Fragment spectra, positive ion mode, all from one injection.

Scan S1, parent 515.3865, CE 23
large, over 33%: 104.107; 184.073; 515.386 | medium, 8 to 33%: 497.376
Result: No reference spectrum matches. Tentative formulas, best first: C28H55N2O4S+ (score 0.43, explains 95%). Losses from the precursor: H2O to 497.376. RT = 4.8 min

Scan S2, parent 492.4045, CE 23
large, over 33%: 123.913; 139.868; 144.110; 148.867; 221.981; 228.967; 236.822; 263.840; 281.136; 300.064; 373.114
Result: Best ion formula, uncertain: C30H54NO4+. A better scan would help confirm this. Some main peaks are unassigned, so the spectrum may be mixed. RT = 4.8 min

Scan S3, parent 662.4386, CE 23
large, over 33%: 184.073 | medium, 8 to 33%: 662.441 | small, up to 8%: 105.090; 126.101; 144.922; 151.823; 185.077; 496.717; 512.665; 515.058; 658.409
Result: Best ion formula, uncertain: C34H65NO9P+. RT = 4.9 min.
Fragment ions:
184.073: C5H15NO4P+
662.441: C34H65NO9P+ (precursor)

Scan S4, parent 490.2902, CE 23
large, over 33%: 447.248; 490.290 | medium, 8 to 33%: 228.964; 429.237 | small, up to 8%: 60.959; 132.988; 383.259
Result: A weak lead: LPE 17:0, C22H46NO7P, [M+Na]+. RT = 4.9 min.
Fragment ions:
429.237: C20H39NaO6P+
447.248: C20H41NaO7P+
490.290: C22H46NNaO7P+ (precursor)

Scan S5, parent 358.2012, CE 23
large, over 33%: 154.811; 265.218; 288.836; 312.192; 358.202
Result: Best ion formula, uncertain: C21H28NO4+. A better scan would help confirm this. RT = 4.9 min

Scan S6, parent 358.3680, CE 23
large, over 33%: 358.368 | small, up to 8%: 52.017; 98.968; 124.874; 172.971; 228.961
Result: Best ion formula, uncertain: C22H48NO2+. The spectrum may be mixed. RT = 4.9 min

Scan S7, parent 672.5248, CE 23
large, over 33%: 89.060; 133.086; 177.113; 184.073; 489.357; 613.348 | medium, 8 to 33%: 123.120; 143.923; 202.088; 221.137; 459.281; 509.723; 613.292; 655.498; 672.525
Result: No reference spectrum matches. No confident formula. Losses from the precursor: NH3 to 655.498. RT = 4.9 min

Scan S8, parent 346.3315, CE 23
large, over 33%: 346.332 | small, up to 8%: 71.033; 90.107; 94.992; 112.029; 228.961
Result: Best ion formula, uncertain: C20H44NO3+. RT = 4.9 min

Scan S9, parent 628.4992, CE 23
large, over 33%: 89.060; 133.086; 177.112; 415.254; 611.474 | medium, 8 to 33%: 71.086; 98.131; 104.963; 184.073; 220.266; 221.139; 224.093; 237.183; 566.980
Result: [M+NH4]+ of C32H66O10; a weak lead is CCCCCCCCCCCCCCOCCOCCOCCOCCOCCOCCOCCOCCOCCO or something close to it. RT = 4.9 min.
Structure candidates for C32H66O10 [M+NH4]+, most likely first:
CCCCCCCCCCCCCCOCCOCCOCCOCCOCCOCCOCCOCCOCCO (0.35)
other (0.65)
Fragment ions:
71.086: C5H11+
89.060: C4H9O2+
133.086: C6H13O3+
177.112: C8H17O4+
184.073: C9H12O4+•
221.139: C10H21O5+
415.254: C18H39O10+
611.474: C32H67O10+

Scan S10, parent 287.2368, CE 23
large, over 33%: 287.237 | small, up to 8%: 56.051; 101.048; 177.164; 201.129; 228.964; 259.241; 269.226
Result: The ion is C20H31O+. RT = 5.0 min

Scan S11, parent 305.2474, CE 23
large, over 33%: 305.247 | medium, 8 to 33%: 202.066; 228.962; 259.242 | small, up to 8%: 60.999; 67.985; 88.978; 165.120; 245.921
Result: Best ion formula, uncertain: C20H33O2+. RT = 5.0 min

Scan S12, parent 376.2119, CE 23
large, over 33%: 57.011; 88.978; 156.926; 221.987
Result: Best ion formula, uncertain: C21H30NO5+. A better scan would help confirm this. RT = 5.0 min

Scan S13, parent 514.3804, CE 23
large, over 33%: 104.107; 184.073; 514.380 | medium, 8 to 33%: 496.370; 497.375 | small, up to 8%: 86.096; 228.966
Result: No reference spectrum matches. No confident formula. Losses from the precursor: H2O to 496.370. RT = 5.0 min

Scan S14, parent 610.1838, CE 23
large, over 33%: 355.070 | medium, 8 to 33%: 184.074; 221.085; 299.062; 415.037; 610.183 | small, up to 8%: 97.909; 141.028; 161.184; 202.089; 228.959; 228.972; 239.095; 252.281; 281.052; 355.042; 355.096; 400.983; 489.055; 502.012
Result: Likely siloxane background ion. RT = 5.0 min

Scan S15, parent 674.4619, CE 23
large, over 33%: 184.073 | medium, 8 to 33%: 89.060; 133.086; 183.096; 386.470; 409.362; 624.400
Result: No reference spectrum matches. No confident formula. RT = 5.0 min

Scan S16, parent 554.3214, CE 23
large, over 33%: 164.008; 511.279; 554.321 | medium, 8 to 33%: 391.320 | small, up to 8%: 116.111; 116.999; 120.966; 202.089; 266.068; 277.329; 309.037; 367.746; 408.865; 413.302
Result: Likely the lipid PE O-22:3 (C27H50NO7P, [M+Na]+). RT = 5.0 min.
Fragment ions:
164.008: C2H8NNaO4P+
391.320: C25H43O3+
413.302: C25H42NaO3+
511.279: C25H45NaO7P+
554.321: C27H50NNaO7P+ (precursor)

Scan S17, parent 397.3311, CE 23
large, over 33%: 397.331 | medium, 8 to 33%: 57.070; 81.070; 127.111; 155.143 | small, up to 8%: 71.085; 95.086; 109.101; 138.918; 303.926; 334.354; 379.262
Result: The ion is C24H45O4+. RT = 5.0 min.
Structure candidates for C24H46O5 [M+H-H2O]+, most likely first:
[2-(hydroxymethyl)-2-(octanoyloxymethyl)butyl] decanoate, CCCCCCCCCC(=O)OCC(CC)(CO)COC(=O)CCCCCCC (0.18)
other (0.82)
Fragment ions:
57.070: C4H9+
71.085: C5H11+
81.070: C6H9+
95.086: C7H11+
109.101: C8H13+
127.111: C8H15O+
155.143: C10H19O+
397.331: C24H45O4+ (precursor)

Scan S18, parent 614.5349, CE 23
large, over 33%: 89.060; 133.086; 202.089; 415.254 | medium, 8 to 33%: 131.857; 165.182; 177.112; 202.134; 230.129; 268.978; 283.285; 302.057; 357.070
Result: The ion is C36H72NO6+. A better scan would help confirm this. Some main peaks are unassigned, so the spectrum may be mixed. RT = 5.0 min

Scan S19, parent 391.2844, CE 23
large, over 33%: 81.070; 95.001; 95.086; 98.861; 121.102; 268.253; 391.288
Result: Best ion formula, uncertain: C24H39O4+. RT = 5.0 min.
Structure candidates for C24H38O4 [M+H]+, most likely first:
Garcinielliptone o, COC(=O)C1(CC=C(C)C)CC(CC=C(C)C)C(C)(C)C(C(=O)C(C)C)C1=O (0.20)
CC(C(O)=C(O)C(=O)O)C1CCC2C3CCC4CCCCC4(C)C3CCC12C (0.04)
other (0.76)
Fragment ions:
81.070: C6H9+
95.086: C7H11+
121.102: C9H13+
391.288: C24H39O4+ (precursor)

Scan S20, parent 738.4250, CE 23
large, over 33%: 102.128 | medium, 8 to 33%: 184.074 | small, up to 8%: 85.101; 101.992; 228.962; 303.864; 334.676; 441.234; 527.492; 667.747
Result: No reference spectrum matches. No confident formula. RT = 5.1 min

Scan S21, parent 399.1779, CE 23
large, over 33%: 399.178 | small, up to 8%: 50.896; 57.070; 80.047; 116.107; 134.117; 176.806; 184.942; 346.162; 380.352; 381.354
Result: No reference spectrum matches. No confident formula. RT = 5.1 min

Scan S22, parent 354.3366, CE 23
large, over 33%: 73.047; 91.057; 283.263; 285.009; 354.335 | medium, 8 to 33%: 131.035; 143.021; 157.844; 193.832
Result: Likely siloxane background ion. RT = 5.1 min

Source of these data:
Organism or sample type: Homo sapiens
MS platform: Thermo Orbitrap Exploris 240
Preparation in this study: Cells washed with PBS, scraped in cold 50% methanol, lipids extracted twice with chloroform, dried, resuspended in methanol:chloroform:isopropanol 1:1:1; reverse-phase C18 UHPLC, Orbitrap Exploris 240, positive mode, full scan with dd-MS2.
Run details: strain: HFF-hTERT fibroblasts; treatment: HCMV infection (TB40/E-GFP); material: cultured fibroblast cells; time: 48 hours post infection; sample source: Primary human fibroblast cells (HFF)
Dataset: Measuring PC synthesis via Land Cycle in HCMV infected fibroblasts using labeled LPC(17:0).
